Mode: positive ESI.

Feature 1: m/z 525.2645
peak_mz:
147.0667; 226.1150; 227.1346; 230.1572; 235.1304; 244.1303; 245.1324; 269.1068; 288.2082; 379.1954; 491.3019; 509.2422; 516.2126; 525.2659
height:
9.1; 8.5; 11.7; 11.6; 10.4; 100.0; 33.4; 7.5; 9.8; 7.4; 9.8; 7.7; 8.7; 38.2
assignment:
C7H7N4+; C5H16N5O5+; C6H19N4O5+; -; -; -; -; -; C17H26N3O+; -; -; -; -; C23H37N6O8+ precursor
Identity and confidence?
Ion C23H37N6O8+, likely [M+H]+ of C23H36N6O8; structure open. Likely class: Polypeptides. A better scan would help confirm this. Estimated probability 0.83. It comes off at 2.4 min.

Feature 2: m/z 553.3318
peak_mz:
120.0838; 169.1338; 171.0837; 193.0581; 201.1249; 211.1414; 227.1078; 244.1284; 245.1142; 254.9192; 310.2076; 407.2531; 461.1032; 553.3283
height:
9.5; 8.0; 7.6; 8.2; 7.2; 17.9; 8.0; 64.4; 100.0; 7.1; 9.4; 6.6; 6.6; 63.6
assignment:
-; C9H17N2O+; -; -; -; -; -; C10H18N3O4+; -; -; C11H28N5O5+; -; -; C26H45N6O7+ precursor
What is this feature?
Best ion formula, uncertain: C26H45N6O7+. A better scan would help confirm this. Estimated probability 0.71. It comes off at 2.4 min.
Chance of each structure for C26H44N6O7 [M+H]+: CC(C)CC(N)C(=O)N1CCCC1C(=O)NC(C(=O)N1CCCC1C(=O)NC(CCC(N)=O)C(=O)O)C(C)C, p=0.27 | none of these, p=0.73

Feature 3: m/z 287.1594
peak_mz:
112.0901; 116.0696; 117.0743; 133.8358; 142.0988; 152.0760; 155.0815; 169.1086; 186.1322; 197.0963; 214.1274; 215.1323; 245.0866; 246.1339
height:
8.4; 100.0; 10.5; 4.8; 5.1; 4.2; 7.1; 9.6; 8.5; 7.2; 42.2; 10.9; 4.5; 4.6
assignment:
-; C5H10NO2+; -; -; -; -; C7H11N2O2+; -; -; -; -; -; -; C11H20NO5+ (loss of C2H3N)
What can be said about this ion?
Ion C13H23N2O5+, likely [M+H]+ of C13H22N2O5; structure open. A better scan would help confirm this. Estimated probability 0.74. It comes off at 2.4 min.

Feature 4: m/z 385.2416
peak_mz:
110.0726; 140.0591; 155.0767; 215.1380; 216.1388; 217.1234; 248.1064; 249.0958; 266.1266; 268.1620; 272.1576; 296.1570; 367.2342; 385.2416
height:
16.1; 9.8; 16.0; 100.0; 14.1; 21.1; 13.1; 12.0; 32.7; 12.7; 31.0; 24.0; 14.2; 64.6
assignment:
-; -; -; C10H19N2O3+; -; -; -; -; -; C13H22N3O3+; C12H22N3O4+; C14H22N3O4+ (loss of C4H11NO); C18H31N4O4+ (loss of H2O); C18H33N4O5+ precursor
Annotation?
Ion C18H33N4O5+, likely [M+H]+ of C18H32N4O5; structure open. Likely class: Polypeptides. A better scan would help confirm this. Estimated probability 0.92. It comes off at 2.4 min.
Chance of each structure for C18H32N4O5 [M+H]+: CCC(C)C(N)C(=O)NCC(=O)N1CCCC1C(=O)NC(C(=O)O)C(C)C (in silico), p=0.06 | CC(C)CC(N)C(=O)NCC(=O)N1CCCC1C(=O)NC(C(=O)O)C(C)C (in silico), p=0.06 | none of these, p=0.88

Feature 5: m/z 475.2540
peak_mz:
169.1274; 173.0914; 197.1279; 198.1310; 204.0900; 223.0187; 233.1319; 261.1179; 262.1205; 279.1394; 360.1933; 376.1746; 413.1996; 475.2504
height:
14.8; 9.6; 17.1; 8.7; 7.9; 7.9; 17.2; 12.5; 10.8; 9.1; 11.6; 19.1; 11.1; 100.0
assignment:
-; C7H13N2O3+; C10H17N2O2+; -; -; -; C18H17+; C9H17N4O5+; C13H16N3O3+; C19H19O2+; -; C20H26NO6+ (loss of C4H9N3); -; C24H35N4O6+ precursor
Best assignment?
Ion C24H35N4O6+, likely [M+H]+ of C24H34N4O6; structure open. Likely class: Polypeptides. A better scan would help confirm this. Estimated probability 0.90. It comes off at 2.4 min.
Chance of each structure for C24H34N4O6 [M+H]+: CC(C)C(N)C(=O)N1CCCC1C(=O)NC(Cc1ccc(O)cc1)C(=O)N1CCCC1C(=O)O (in silico), p=0.15 | none of these, p=0.85

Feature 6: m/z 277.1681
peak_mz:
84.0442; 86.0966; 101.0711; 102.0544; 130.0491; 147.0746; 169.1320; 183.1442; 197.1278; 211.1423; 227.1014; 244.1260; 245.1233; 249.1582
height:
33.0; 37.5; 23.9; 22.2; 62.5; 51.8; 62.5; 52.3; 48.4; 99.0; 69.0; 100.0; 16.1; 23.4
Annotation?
By mass alone: 102.0544 C4H8NO2+, 101.0711 C4H9N2O+, 86.0966 C5H12N+. It comes off at 2.5 min.

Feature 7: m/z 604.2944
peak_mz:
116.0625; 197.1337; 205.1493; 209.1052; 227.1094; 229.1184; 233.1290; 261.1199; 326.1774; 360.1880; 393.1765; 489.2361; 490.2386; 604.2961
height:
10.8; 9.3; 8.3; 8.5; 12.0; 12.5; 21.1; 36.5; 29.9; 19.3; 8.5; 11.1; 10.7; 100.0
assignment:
-; C15H17+; -; C14H13N2+; -; C10H17N2O4+; -; -; -; -; -; C24H33N4O7+; -; C29H42N5O9+ precursor
What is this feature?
[M+H]+ of C29H41N5O9; a weak lead is beta-casochemotide-1, CC(C)C(NC(=O)C1CCCN1C(=O)C(N)Cc1ccc(O)cc1)C(=O)NC(CCC(=O)O)C(=O)N1CCCC1C(=O)O or something close to it. A better scan would help confirm this. Estimated probability 0.66. It comes off at 2.5 min.
Chance of each structure for C29H41N5O9 [M+H]+: beta-casochemotide-1, CC(C)C(NC(=O)C1CCCN1C(=O)C(N)Cc1ccc(O)cc1)C(=O)NC(CCC(=O)O)C(=O)N1CCCC1C(=O)O, p=0.66 | none of these, p=0.34

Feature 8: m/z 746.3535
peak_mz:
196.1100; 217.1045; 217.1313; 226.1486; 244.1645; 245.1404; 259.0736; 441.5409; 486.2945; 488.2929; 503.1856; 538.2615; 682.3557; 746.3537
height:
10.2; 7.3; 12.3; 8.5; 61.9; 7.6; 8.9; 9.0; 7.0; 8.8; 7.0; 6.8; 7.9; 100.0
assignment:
-; -; -; C6H20N5O4+; C11H22N3O3+; -; -; -; -; -; -; -; -; C35H52N7O9S+ precursor
Annotation?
Ion C35H52N7O9S+, likely [M+H]+ of C35H51N7O9S; structure open. A better scan would help confirm this. Estimated probability 0.83. It comes off at 2.5 min.
Chance of each structure for C35H51N7O9S [M+H]+: CS(=O)CCC(NC(=O)C1CCC(=O)N1)C(=O)N1CCCC1C(=O)NC(Cc1ccccc1)C(=O)N1CCCC1C(=O)NC(CCCCN)C(=O)O (in silico), p=0.18 | none of these, p=0.82

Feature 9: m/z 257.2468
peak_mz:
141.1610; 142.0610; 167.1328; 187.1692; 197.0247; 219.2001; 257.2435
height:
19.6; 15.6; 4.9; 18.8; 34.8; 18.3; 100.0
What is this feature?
Best ion formula, uncertain: C16H33O2+. A better scan would help confirm this. It comes off at 2.5 min.

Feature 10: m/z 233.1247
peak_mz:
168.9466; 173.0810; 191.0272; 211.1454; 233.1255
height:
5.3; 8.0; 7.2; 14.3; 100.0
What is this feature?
Composition C11H18N2NaO2+; not identified further. This ion alone may not settle the call. It comes off at 2.5 min.

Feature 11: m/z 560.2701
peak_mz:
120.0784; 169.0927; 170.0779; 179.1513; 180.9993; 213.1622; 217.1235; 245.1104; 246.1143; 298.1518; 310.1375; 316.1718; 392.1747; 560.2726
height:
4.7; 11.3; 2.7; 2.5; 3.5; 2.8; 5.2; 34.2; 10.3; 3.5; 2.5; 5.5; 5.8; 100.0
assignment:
-; -; C3H12N3O5+; C6H19N4O2+; -; C16H21+; C14H17O2+; -; -; -; -; -; C14H26N5O8+; C27H38N5O8+ precursor
What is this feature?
[M+H]+ of C27H37N5O8; probably CC(N)C(=O)N1CCCC1C(=O)NC(Cc1ccccc1)C(=O)N1CCCC1C(=O)NC(CCC(=O)O)C(=O)O or a near isomer. A better scan would help confirm this. Estimated probability 0.72. It comes off at 2.5 min.
Chance of each structure for C27H37N5O8 [M+H]+: CC(N)C(=O)N1CCCC1C(=O)NC(Cc1ccccc1)C(=O)N1CCCC1C(=O)NC(CCC(=O)O)C(=O)O, p=0.72 | none of these, p=0.28

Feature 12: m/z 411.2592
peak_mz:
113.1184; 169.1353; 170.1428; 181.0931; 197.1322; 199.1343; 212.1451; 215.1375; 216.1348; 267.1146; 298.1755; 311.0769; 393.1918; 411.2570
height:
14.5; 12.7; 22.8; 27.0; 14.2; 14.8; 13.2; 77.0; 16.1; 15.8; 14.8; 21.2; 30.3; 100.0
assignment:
-; -; -; C4H13N4O4+; C15H17+; -; -; C10H19N2O3+; -; -; C14H24N3O4+; -; -; C20H35N4O5+ precursor
What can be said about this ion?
Ion C20H35N4O5+, likely [M+H]+ of C20H34N4O5; structure open. A better scan would help confirm this. Estimated probability 0.81. It comes off at 2.6 min.

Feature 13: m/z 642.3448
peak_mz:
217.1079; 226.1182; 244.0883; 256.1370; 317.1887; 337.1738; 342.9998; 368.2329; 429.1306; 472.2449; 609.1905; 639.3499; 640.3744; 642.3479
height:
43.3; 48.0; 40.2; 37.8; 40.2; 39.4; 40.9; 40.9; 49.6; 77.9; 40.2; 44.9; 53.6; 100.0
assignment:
-; C10H16N3O3+; -; -; -; -; -; -; C15H21N6O9+; -; -; -; -; C28H48N7O10+ precursor
Annotation?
Ion C28H48N7O10+, likely [M+H]+ of C28H47N7O10; structure open. A better scan would help confirm this. Estimated probability 0.84. It comes off at 2.6 min.

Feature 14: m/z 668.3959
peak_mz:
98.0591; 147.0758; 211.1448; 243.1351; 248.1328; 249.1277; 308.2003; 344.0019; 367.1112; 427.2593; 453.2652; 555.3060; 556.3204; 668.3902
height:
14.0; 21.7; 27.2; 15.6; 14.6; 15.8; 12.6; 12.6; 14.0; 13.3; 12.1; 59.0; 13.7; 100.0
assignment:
C5H8NO+; C5H11N2O3+; C11H19N2O2+; -; C8H18N5O4+; -; -; -; -; -; -; -; -; C31H54N7O9+ precursor
What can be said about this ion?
Best ion formula, uncertain: C31H54N7O9+. A better scan would help confirm this. Estimated probability 0.70. It comes off at 2.6 min.
Chance of each structure for C31H53N7O9 [M+H]+: CCC(C)C(N)C(=O)N1CCCC1C(=O)N1CCCC1C(=O)NC(CC(C)C)C(=O)NC(C(=O)NC(CCC(N)=O)C(=O)O)C(C)O, p=0.24 | none of these, p=0.76

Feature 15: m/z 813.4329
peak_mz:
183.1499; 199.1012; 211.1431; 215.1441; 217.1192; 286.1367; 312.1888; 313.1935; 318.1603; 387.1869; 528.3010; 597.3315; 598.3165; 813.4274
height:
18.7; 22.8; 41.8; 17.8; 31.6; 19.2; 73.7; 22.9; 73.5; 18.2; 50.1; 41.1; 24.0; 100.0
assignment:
C10H19N2O+; -; C11H19N2O2+; C15H19O+; -; -; -; -; -; -; -; -; -; C36H61N8O13+ precursor
What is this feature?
Ion C36H61N8O13+, likely [M+H]+ of C36H60N8O13; structure open. A better scan would help confirm this. Estimated probability 0.76. It comes off at 2.6 min.

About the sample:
Organism: Staphylococcus aureus
Acquired on: maXis
Study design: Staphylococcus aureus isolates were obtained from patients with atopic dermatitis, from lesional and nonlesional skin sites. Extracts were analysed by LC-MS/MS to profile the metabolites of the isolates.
Material: bacterial isolate extract
Clinical group: atopic dermatitis
Extract: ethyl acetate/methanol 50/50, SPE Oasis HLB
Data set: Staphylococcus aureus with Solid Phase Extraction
Keywords: metabolomics, LC-MS
